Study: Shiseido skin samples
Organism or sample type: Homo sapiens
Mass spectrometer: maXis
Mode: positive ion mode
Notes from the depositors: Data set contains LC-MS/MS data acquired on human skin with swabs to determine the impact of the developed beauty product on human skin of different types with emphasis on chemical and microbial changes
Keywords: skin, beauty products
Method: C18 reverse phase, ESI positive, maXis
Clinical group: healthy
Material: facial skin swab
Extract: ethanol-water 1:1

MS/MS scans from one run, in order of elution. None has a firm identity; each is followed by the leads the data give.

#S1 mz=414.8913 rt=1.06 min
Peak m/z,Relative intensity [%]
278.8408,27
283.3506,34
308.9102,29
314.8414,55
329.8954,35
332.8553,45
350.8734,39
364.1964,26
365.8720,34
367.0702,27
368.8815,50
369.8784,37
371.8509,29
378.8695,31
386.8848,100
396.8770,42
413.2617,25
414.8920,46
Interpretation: Neutral losses: 2 H2O to 378.8695, CH2O2 + H2O to 350.8734.

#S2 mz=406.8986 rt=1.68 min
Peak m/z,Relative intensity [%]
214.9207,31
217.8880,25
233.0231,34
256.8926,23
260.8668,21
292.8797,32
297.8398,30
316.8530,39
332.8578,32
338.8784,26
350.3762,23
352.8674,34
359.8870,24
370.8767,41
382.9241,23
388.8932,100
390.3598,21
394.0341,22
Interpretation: Neutral losses: 2 H2O to 370.8767, 3 H2O to 352.8674.

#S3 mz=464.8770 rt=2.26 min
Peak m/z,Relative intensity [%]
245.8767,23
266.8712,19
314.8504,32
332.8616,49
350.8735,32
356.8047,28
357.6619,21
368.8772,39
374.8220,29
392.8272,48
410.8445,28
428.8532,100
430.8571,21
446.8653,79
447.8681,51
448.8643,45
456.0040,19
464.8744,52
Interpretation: Neutral losses: H2O to 446.8653, 2 H2O to 428.8532, 3 H2O to 410.8445.

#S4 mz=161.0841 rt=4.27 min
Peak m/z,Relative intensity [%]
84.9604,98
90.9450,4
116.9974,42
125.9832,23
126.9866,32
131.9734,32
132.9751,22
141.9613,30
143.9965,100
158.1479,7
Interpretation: Probably not a sample metabolite as such: calcium adduct ion, CaC6H17O2+.

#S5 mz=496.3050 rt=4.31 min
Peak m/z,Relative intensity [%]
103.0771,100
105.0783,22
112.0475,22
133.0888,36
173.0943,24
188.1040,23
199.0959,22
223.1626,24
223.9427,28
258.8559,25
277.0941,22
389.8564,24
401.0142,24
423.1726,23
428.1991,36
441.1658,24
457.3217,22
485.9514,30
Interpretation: No confident match or formula.

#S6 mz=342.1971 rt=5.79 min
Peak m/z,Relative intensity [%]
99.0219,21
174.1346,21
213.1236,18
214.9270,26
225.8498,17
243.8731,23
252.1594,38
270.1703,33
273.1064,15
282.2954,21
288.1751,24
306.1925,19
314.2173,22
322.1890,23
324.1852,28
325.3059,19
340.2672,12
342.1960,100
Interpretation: Neutral losses: H2O to 324.1852, HF to 322.1890.

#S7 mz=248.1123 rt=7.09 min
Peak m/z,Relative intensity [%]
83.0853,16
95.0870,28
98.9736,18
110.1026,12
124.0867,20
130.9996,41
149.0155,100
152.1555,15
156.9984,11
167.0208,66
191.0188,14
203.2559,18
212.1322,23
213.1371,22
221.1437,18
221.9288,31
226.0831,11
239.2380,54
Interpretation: Unassigned.

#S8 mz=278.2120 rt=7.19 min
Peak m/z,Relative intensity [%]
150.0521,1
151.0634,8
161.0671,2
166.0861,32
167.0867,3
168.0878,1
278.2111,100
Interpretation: Likely 2-Ethylhexyl 4-(dimethylamino)benzoate, CCCCC(CC)COC(=O)c1ccc(N(C)C)cc1 (C17H27NO2, [M+H]+). A better scan would help confirm this.
Chance of each structure for C17H27NO2 [M+H]+: 2-Ethylhexyl 4-(dimethylamino)benzoate, CCCCC(CC)COC(=O)c1ccc(N(C)C)cc1 0.86; other 0.14
Fragment ions: 166.0861 C9H12NO2+ (piece *OC(=O)c1ccc(N(C)C)cc1); 278.2111 C17H28NO2+ (precursor)

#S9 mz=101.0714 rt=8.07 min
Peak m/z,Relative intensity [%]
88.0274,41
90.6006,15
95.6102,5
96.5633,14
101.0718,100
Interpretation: Tentative composition C4H9N2O+. A better scan would help confirm this.
